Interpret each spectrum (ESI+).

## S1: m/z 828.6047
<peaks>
810.5975 : 100 = C46H85NO8P+ loss of H2O,
184.0728 : 47 = C5H15NO4P+
</peaks>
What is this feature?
Tentatively the lipid PC 38:3;O (C46H86NO9P, [M+H]+). This scan alone may not settle the call. (p = 0.68). Retention time: 321 s.

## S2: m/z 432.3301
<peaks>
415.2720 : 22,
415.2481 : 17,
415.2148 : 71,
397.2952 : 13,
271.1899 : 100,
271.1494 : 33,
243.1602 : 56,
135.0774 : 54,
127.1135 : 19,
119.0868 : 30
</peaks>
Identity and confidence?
Precursor loses H2O + NH3 to 397.2952. By mass alone: 119.0868 C9H11+. No confident formula. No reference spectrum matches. Retention time: 321 s.

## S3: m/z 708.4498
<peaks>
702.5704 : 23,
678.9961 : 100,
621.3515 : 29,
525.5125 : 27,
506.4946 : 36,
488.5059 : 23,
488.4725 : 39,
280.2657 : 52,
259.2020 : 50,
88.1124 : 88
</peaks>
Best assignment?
By mass alone: 88.1124 C5H14N+. No confident formula. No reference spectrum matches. Retention time: 327 s.

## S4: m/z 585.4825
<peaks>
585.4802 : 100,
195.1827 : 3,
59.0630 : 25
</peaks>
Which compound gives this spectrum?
The ion is C33H65N2O6+. Another ion of the same compound would help confirm this. Retention time: 337 s.

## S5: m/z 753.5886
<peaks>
753.5894 : 100 = C43H82N2O6P+ precursor,
736.5825 : 3,
726.5547 : 3,
725.5555 : 3 = C41H78N2O6P+ loss of C2H4,
704.5621 : 2,
694.4643 : 6,
694.4315 : 3,
574.5269 : 3,
570.4512 : 7,
184.0733 : 37 = C5H15NO4P+
</peaks>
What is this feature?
Likely formula C43H81N2O6P ([M+H]+, ion C43H82N2O6P+). (p = 0.80). Retention time: 340 s.

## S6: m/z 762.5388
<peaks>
762.5479 : 100 = C42H78NNaO7P+ precursor,
757.5631 : 3,
704.5788 : 17,
703.4733 : 7 = C39H69NaO7P+ loss of C3H9N,
703.4533 : 4,
621.4891 : 22,
579.5043 : 4,
573.4767 : 4,
185.0787 : 2,
184.0734 : 9
</peaks>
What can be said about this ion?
Tentative composition C42H78NNaO7P+. Another ion of the same compound would help confirm this. (p = 0.87). Retention time: 355 s.

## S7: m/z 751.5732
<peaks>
751.5703 : 100 = C41H81N2NaO6P+ precursor,
692.4948 : 31 = C38H72NNaO6P+ loss of C3H9N,
568.5044 : 20
</peaks>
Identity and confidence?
Probably SM 36:2;O2, C41H81N2O6P, as [M+Na]+. (p = 0.89). Retention time: 361 s.

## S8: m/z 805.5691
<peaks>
805.5744 : 100 = C42H82N2O10P+ precursor,
787.6106 : 3,
786.6005 : 4,
765.4695 : 2,
665.4566 : 2,
663.4385 : 5 = C33H64N2O9P+,
603.5320 : 7,
506.3583 : 11 = C26H53NO6P+,
502.3291 : 14 = C26H49NO6P+,
184.0732 : 5 = C5H15NO4P+
</peaks>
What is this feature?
Tentative composition C42H82N2O10P+. (p = 0.62). Retention time: 411 s.

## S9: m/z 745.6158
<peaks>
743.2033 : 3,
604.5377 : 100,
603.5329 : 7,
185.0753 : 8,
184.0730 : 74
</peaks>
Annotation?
The ion is C42H86N2O6P+. Retention time: 413 s.

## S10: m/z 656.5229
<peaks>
639.5069 : 100,
639.4281 : 24,
621.4874 : 95 = C41H65O4+ loss of H2O + NH3,
621.4130 : 31,
591.3843 : 31,
495.4355 : 21,
361.2792 : 21,
337.2739 : 48 = C21H37O3+,
335.2654 : 52,
311.2587 : 71 = C19H35O3+
</peaks>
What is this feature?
The ion is C41H70NO5+. (p = 0.93). Retention time: 420 s.

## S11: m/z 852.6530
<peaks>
852.6463 : 40 = C49H91NO8P+ precursor,
794.6067 : 100 = C46H85NO7P+ loss of C3H6O,
765.6093 : 3,
184.0736 : 12 = C5H15NO4P+
</peaks>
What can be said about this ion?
Tentative composition C49H91NO8P+. This scan alone may not settle the call. (p = 0.72). Retention time: 426 s.

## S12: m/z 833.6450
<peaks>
833.6511 : 100 = C47H91N2NaO6P+ precursor,
774.5777 : 22 = C44H82NNaO6P+ loss of C3H9N,
650.5853 : 12
</peaks>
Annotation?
[M+Na]+ of SM 42:3;O2, C47H91N2O6P. (p = 0.97). Retention time: 437 s.

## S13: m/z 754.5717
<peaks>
754.5733 : 100 = C43H81NO7P+ precursor,
737.5267 : 2,
736.5596 : 1,
613.5521 : 35 = C41H73O3+,
486.2972 : 2 = C25H45NO6P+,
418.3046 : 3,
392.2909 : 13 = C20H43NO4P+,
363.2888 : 29 = C23H39O3+,
337.2770 : 5,
307.2970 : 2
</peaks>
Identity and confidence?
Tentatively the lipid PE O-38:4 (C43H80NO7P, [M+H]+). (p = 0.59). Retention time: 444 s.

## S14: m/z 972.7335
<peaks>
972.7311 : 100 = C54H102NO13+ precursor,
954.7189 : 95 = C54H100NO12+ loss of H2O,
912.6472 : 19,
792.6693 : 3,
648.6252 : 14 = C42H82NO3+,
630.6182 : 84 = C42H80NO2+,
612.6020 : 9,
600.6152 : 3,
264.2668 : 13
</peaks>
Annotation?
Tentatively the lipid Hex2Cer 42:2;O2 (C54H101NO13, [M+H]+). (p = 0.58). Retention time: 460 s.

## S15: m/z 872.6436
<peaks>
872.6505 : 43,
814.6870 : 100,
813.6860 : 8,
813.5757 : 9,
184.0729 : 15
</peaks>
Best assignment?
The ion is C50H92NNaO7P+. Much of the strong signal is not assigned to this ion. Retention time: 468 s.

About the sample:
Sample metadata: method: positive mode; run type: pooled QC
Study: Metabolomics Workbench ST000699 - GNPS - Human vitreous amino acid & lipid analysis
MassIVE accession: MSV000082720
